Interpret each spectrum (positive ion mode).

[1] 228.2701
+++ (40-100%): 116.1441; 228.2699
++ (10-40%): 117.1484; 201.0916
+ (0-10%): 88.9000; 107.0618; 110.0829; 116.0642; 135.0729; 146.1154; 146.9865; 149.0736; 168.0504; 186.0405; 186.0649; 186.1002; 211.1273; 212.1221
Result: Best ion formula, uncertain: C15H34N+. This scan alone may not settle the call. RT 10.0 min.

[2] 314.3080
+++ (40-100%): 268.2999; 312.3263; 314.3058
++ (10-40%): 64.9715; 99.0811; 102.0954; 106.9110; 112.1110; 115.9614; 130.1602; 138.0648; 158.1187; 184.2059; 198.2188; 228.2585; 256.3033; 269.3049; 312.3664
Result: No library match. No confident formula. Small ions: 130.1602 C8H20N+, 112.1110 C7H14N+. RT 10.0 min.

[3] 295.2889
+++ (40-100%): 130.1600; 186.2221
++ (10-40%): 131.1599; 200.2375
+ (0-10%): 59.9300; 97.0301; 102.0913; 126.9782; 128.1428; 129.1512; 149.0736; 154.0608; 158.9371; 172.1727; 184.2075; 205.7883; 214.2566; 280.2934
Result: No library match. No confident formula. Small ions: 130.1600 C8H20N+. RT 10.0 min.

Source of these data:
Source given for the study: environmental samples
Instrument: maXis
Preparation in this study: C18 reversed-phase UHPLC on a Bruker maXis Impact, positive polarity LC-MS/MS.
Sample metadata: setting: cave; material: bacterial isolate
Dataset: Cave Bacteria Metabolic Profiling
